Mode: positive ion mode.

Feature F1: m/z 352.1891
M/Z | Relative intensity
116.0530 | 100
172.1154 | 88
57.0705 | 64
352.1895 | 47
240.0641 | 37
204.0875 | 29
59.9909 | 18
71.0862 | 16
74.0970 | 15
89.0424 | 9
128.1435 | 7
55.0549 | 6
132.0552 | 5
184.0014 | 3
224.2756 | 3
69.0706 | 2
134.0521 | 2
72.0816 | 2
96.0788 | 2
Fragments with one fitting formula: 128.1435 C8H18N+, 74.0970 C4H12N+, 71.0862 C5H11+, 57.0705 C4H9+. Elutes at 11.6 min.

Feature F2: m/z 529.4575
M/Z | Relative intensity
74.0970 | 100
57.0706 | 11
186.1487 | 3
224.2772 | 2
Ranked ion formulas (unconfirmed): C30H61N2O5+ (score 0.45, explains 52%). Fragments with one fitting formula: 74.0970 C4H12N+. Elutes at 11.5 min.

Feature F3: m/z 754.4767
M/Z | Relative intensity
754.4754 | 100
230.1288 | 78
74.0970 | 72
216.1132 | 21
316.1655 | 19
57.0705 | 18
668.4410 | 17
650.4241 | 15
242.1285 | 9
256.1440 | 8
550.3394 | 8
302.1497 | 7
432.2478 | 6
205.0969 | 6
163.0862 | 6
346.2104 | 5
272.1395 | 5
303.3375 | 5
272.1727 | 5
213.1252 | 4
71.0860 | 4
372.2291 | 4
Fragments with one fitting formula: 74.0970 C4H12N+, 71.0860 C5H11+, 57.0705 C4H9+. Elutes at 11.6 min.

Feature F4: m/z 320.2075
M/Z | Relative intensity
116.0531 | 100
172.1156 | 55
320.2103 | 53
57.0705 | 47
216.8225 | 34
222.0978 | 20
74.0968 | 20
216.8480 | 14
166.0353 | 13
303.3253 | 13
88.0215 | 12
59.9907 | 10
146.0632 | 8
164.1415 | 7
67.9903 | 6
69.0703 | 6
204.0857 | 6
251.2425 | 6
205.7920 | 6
Likely formula C16H33NOS2 ([M+H]+, ion C16H34NOS2+). Elutes at 11.5 min.
Peak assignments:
- 57.0705 C4H9+
- 59.9907 CH2NS+
- 69.0703 C5H9+
- 74.0968 C4H12N+
- 88.0215 C3H6NS+
- 116.0531 C5H10NS+
- 146.0632 C6H12NOS+
- 166.0353 C5H12NOS2+
- 172.1156 C9H18NS+
- 222.0978 C9H20NOS2+ (loss of C7H14)
- 320.2103 C16H34NOS2+ precursor
Structure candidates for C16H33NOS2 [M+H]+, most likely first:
- 11-hydroxyundecyl N,N-diethylcarbamodithioate, CCN(CC)C(=S)SCCCCCCCCCCCO (46%)
- something else (54%)

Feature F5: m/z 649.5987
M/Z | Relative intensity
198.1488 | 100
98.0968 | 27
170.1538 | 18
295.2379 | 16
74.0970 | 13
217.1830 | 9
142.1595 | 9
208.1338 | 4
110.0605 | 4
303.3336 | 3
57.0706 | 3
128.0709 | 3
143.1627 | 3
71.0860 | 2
Ranked ion formulas (unconfirmed): C39H77N4O3+ (score 0.08, explains 67%). Fragments with one fitting formula: 142.1595 C9H20N+, 98.0968 C6H12N+, 74.0970 C4H12N+. Elutes at 11.6 min.

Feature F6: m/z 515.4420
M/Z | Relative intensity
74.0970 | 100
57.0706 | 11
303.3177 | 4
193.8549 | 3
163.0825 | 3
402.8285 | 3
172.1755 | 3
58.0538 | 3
Ranked ion formulas (unconfirmed): C29H59N2O5+ (score 0.57, explains 42%). Under C29H59N2O5+: assigned ions: 74.0970 C4H12N+, 57.0706 C4H9+. Elutes at 11.4 min.

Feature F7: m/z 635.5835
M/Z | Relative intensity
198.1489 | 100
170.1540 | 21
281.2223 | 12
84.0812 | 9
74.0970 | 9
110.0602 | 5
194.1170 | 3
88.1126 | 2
Ranked ion formulas (unconfirmed): C38H75N4O3+ (score 0.11, explains 87%). Fragments with one fitting formula: 170.1540 C10H20NO+, 84.0812 C5H10N+, 74.0970 C4H12N+. Elutes at 11.4 min.

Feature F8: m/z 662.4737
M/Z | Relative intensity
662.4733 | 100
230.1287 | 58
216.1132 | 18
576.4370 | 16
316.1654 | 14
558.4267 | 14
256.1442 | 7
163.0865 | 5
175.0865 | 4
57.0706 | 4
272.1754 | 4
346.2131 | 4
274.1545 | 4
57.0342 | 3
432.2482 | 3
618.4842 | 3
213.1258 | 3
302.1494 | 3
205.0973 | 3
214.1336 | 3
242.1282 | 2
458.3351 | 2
Ranked ion formulas (unconfirmed): C33H70NNaO8P+ (score 0.32, explains 85%). Elutes at 11.5 min.

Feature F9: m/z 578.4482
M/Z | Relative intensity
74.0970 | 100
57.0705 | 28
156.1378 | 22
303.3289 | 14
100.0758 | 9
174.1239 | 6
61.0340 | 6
Fragments with one fitting formula: 174.1239 C7H16N3O2+, 100.0758 C5H10NO+, 74.0970 C4H12N+, 57.0705 C4H9+. Elutes at 11.6 min.

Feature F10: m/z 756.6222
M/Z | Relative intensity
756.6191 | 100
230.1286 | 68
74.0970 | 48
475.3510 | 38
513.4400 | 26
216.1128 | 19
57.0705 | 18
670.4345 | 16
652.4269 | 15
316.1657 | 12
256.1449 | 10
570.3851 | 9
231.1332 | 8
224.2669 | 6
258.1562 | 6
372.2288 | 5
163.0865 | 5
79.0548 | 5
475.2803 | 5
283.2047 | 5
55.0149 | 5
Fragments with one fitting formula: 79.0548 C6H7+, 74.0970 C4H12N+, 57.0705 C4H9+. Elutes at 11.6 min.

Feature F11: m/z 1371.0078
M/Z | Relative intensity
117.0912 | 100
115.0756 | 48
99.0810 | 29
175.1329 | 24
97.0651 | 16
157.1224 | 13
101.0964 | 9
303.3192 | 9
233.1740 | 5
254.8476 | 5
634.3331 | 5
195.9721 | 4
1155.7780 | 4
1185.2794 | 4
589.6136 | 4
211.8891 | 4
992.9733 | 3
[M+NH4]+ of C69H140O24; best candidate, uncertain: CC(O)COC(C)COC(C)COC(C)COC(C)COC(C)COC(C)COC(C)COC(C)COC(C)COC(C)COC(C)COC(C)COC(C)COC(C)COC(C)COC(C)COC(C)COC(C)COC(C)COC(C)COC(C)COC(C)CO. Elutes at 11.5 min.
Peak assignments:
- 97.0651 C6H9O+
- 99.0810 C6H11O+
- 101.0964 C6H13O+
- 115.0756 C6H11O2+
- 117.0912 C6H13O2+
- 157.1224 C9H17O2+
- 175.1329 C9H19O3+
- 195.9721 C3H2NO9+
Structure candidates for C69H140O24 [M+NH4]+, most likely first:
- CC(O)COC(C)COC(C)COC(C)COC(C)COC(C)COC(C)COC(C)COC(C)COC(C)COC(C)COC(C)COC(C)COC(C)COC(C)COC(C)COC(C)COC(C)COC(C)COC(C)COC(C)COC(C)COC(C)CO (70%)
- something else (30%)

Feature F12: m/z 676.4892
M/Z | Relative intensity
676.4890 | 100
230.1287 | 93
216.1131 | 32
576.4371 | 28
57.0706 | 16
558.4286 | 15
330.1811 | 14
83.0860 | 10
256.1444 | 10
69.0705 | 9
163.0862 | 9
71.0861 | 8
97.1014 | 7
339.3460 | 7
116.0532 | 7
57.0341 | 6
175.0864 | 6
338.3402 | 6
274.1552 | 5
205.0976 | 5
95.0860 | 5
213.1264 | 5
Ranked ion formulas (unconfirmed): C34H72NNaO8P+ (score 0.23, explains 76%). Fragments with one fitting formula: 97.1014 C7H13+, 95.0860 C7H11+, 83.0860 C6H11+, 71.0861 C5H11+, 69.0705 C5H9+, 57.0341 C3H5O+. Elutes at 11.7 min.

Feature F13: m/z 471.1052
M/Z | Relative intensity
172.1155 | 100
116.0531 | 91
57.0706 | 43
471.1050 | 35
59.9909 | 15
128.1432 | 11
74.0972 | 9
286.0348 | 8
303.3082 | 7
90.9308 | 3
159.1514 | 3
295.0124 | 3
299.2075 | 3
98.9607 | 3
Probably not a sample metabolite as such: aluminium adduct ion, AlC17H25O12Na+. Elutes at 11.6 min.

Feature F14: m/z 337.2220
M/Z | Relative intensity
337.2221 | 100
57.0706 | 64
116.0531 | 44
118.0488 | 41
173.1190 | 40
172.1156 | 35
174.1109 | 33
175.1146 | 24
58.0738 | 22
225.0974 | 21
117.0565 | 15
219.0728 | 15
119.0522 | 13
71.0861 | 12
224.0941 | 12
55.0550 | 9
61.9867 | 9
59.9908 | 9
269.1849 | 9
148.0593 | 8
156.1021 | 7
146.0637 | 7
Ion formula probably C16H33O7+. Much of the strong signal is not assigned to this ion. Elutes at 11.7 min.

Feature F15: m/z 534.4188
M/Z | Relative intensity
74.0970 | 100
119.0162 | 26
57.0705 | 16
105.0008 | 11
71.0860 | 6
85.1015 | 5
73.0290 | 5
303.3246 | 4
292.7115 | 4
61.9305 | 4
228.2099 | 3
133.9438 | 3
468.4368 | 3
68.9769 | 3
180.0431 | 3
Ranked ion formulas (unconfirmed): C29H60NO5S+ (score 0.59, explains 66%). Under C29H60NO5S+: main product ions: 119.0162 C4H7O2S+, 105.0008 C3H5O2S+, 85.1015 C6H13+, 74.0970 C4H12N+, 73.0290 C3H5O2+, 71.0860 C5H11+, 57.0705 C4H9+. Elutes at 11.6 min.

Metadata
Source given for the study: environmental samples
Mass spectrometer: Q Exactive HF
Preparation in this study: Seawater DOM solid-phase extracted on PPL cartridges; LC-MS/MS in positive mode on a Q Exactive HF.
Setting: incubation experiment E3
Material: seawater dissolved organic matter
Method: LC-MS/MS positive mode, Q Exactive HF
Extract: PPL solid-phase extraction
Study: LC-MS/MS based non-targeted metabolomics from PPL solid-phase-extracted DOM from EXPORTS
